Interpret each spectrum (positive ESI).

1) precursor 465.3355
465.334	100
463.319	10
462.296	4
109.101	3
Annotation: Best ion formula, uncertain: C29H46NaO3+. Another ion of the same compound would help confirm this. Retention 8.0 min.

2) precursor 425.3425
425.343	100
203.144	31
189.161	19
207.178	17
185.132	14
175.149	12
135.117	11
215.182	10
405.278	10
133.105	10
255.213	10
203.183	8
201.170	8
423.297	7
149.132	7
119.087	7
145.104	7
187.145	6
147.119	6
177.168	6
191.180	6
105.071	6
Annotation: Best ion formula, uncertain: C29H45O2+. Possibly formed in the source. Confidence 0.76. Retention 7.2 min.
Assigned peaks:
425.343 precursor
255.213 C19H27+
203.144 C14H19O+
191.180 C14H23+
185.132 C14H17+
175.149 C13H19+
147.119 C11H15+
135.117 C10H15+
119.087 C9H11+
105.071 C8H9+

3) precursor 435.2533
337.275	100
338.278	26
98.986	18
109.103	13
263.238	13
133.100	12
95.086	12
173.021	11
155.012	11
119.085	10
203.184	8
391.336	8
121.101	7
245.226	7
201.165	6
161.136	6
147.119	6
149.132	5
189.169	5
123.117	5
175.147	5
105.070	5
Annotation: A weak lead: LPA 18:2, C21H39O7P, [M+H]+. Confidence 0.57. Retention 7.1 min.
Assigned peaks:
337.275 C21H37O3+ loss of H3PO4
263.238 C18H31O+
245.226 C18H29+
201.165 C15H21+
173.021 C3H10O6P+
155.012 C3H8O5P+
149.132 C11H17+
123.117 C9H15+
121.101 C9H13+
119.085 C9H11+
109.103 C8H13+
105.070 C8H9+
95.086 C7H11+

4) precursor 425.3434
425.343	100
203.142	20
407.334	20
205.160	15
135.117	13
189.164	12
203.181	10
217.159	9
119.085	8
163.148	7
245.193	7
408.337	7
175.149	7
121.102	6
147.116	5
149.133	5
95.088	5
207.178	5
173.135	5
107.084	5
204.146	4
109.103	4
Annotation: C29H45O2+; most likely C29H44O2 as [M+H]+. No structure assigned. Confidence 0.82. Retention 7.7 min.
Assigned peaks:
425.343 precursor
407.334 C29H43O+ loss of H2O
217.159 C15H21O+
205.160 C14H21O+
203.181 C15H23+
189.164 C14H21+
175.149 C13H19+
163.148 C12H19+
149.133 C11H17+
147.116 C11H15+
135.117 C10H15+
121.102 C9H13+
119.085 C9H11+
109.103 C8H13+

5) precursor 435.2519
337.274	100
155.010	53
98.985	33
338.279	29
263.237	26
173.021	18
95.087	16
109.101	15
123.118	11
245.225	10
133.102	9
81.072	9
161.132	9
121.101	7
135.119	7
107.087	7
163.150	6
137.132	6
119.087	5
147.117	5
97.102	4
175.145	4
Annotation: A weak lead: LPA 18:2, C21H39O7P, [M+H]+. Confidence 0.58. Retention 7.2 min.
Assigned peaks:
337.274 C21H37O3+ loss of H3PO4
263.237 C18H31O+
173.021 C3H10O6P+
161.132 C12H17+
155.010 C3H8O5P+
147.117 C11H15+
137.132 C10H17+
133.102 C10H13+
123.118 C9H15+
121.101 C9H13+
119.087 C9H11+
109.101 C8H13+
107.087 C8H11+
98.985 H4O4P+
97.102 C7H13+
95.087 C7H11+

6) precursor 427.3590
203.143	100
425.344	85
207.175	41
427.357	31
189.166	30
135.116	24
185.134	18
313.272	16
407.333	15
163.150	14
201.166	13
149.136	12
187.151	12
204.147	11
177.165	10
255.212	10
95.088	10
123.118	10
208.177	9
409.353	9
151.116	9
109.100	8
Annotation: Best ion formula, uncertain: C29H47O2+. Confidence 0.88. Retention 7.5 min.
Assigned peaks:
427.357 precursor
255.212 C19H27+
207.175 C14H23O+
203.143 C14H19O+
201.166 C15H21+
189.166 C14H21+
185.134 C14H17+
177.165 C13H21+
163.150 C12H19+
135.116 C10H15+
123.118 C9H15+

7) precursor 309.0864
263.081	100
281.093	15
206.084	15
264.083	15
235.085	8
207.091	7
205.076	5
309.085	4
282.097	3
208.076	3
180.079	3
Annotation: Likely Flazin, O=C(O)c1cc2c([nH]c3ccccc32)c(-c2ccc(CO)o2)n1 (C17H12N2O4, [M+H]+). Confidence 0.81. Retention 4.6 min.
Structure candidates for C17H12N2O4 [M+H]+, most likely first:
Flazin, O=C(O)c1cc2c([nH]c3ccccc32)c(-c2ccc(CO)o2)n1 (0.81)
not listed (0.19)
Assigned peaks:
309.085 precursor
281.093 C16H13N2O3+ loss of CO
263.081 C16H11N2O2+ loss of CH2O2
206.084 C14H10N2+•
205.076 C14H9N2+

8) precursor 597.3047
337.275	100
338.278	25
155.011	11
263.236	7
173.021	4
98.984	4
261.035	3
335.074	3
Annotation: A weak lead: LPI 18:2, C27H49O12P, [M+H]+. Confidence 0.67. Retention 6.6 min.
Assigned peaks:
337.275 C21H37O3+
173.021 C3H10O6P+
155.011 C3H8O5P+

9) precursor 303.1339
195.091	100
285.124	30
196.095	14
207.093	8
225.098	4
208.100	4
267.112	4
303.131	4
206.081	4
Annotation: [M+H]+ of C16H18N2O4; best candidate, uncertain: Aspergillspin B, OCC(O)C(O)CC(O)c1nccc2c1[nH]c1ccccc12. Confidence 0.63. Retention 2.4 min.
Structure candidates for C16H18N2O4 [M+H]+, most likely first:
Aspergillspin B, OCC(O)C(O)CC(O)c1nccc2c1[nH]c1ccccc12 (0.63)
not listed (0.37)
Assigned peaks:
285.124 C16H17N2O3+ loss of H2O
207.093 C14H11N2+ loss of C2H8O4
195.091 C13H11N2+

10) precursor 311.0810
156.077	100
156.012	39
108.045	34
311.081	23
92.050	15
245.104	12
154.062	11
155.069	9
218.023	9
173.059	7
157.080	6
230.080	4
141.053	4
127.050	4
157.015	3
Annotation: Likely Sulfadimethoxine, COc1cc(NS(=O)(=O)c2ccc(N)cc2)nc(OC)n1 (C12H14N4O4S, [M+H]+). Confidence 0.79. Retention 4.4 min.
Structure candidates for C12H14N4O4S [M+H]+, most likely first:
Sulfadimethoxine, COc1cc(NS(=O)(=O)c2ccc(N)cc2)nc(OC)n1 (0.79)
sulphamoprine, COc1cc(OC)nc(NS(=O)(=O)c2ccc(N)cc2)n1 (0.09)
Sulfadoxine, COc1ncnc(NS(=O)(=O)c2ccc(N)cc2)c1OC (0.05)
not listed (0.07)
Assigned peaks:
311.081 precursor
245.104 C12H13N4O2+ loss of H2O2S
218.023 C6H8N3O4S+ loss of C6H7N
156.077 C6H10N3O2+
156.012 C6H6NO2S+
154.062 C6H8N3O2+
108.045 C6H6NO+
92.050 C6H6N+

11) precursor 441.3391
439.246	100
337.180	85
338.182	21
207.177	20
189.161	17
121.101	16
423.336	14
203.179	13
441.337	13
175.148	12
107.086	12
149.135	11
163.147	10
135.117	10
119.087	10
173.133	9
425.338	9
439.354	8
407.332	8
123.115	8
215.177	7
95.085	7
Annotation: Best ion formula, uncertain: C29H45O3+. A better scan would help confirm this. Some main peaks are unassigned, so the spectrum may be mixed. Retention 7.5 min.

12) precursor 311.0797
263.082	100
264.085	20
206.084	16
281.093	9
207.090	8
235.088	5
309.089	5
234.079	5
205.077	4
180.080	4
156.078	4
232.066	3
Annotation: Ion formula C12H15N4O4S+; adduct and structure open. Retention 4.6 min.

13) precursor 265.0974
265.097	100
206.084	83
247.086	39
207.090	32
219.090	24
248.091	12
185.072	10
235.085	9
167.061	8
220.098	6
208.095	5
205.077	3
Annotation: Likely Perlolyrine, OCc1ccc(-c2nccc3c2[nH]c2ccccc23)o1 (C16H12N2O2, [M+H]+). Confidence 0.74. Retention 3.9 min.
Structure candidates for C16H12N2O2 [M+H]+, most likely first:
Perlolyrine, OCc1ccc(-c2nccc3c2[nH]c2ccccc23)o1 (0.74)
not listed (0.26)
Assigned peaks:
265.097 precursor
247.086 C16H11N2O+ loss of H2O
206.084 C14H10N2+•
185.072 C11H9N2O+ loss of C5H4O
167.061 C11H7N2+ loss of C5H6O2

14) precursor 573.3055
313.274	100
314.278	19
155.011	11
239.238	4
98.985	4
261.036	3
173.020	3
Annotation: Probably LPI 16:0, C25H49O12P, as [M+H]+. Confidence 0.90. Retention 6.8 min.
Assigned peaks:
313.274 C19H37O3+
239.238 C16H31O+
155.011 C3H8O5P+

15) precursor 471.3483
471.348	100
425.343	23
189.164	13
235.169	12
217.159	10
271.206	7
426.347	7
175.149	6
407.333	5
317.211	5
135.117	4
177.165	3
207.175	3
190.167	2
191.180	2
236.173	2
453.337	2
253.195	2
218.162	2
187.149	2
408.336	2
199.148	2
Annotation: [M+H]+ of C30H46O4; best candidate, uncertain: enoxolone, CC1(C(=O)O)CCC2(C)CCC3(C)C(=CC(=O)C4C5(C)CCC(O)C(C)(C)C5CCC43C)C2C1. Confidence 0.60. Retention 7.2 min.
Structure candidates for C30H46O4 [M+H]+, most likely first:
enoxolone, CC1(C(=O)O)CCC2(C)CCC3(C)C(=CC(=O)C4C5(C)CCC(O)C(C)(C)C5CCC43C)C2C1 (0.60)
Obtusilin, CC1CCC2(C(=O)O)CCC3(C)C(=CC(=O)C4C5(C)CCC(O)C(C)(C)C5CCC43C)C2C1C (0.07)
CC1(C)CCC2(C(=O)O)CCC3(C)C(=CC(=O)C4C5(C)CCC(O)C(C)(C)C5CCC43C)C2C1 (0.05)
not listed (0.28)
Assigned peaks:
471.348 precursor
453.337 C30H45O3+ loss of H2O
425.343 C29H45O2+ loss of CH2O2
407.333 C29H43O+ loss of CH2O2 + H2O
317.211 C20H29O3+
271.206 C19H27O+
253.195 C19H25+
235.169 C15H23O2+
217.159 C15H21O+
207.175 C14H23O+
199.148 C15H19+
191.180 C14H23+
189.164 C14H21+
187.149 C14H19+
177.165 C13H21+
175.149 C13H19+
135.117 C10H15+

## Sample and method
Source given for the study: food metagenome
Acquired on: maXis
This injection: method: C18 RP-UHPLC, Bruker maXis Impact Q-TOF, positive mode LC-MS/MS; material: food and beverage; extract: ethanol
Study: Global Foodomics dataset 3500
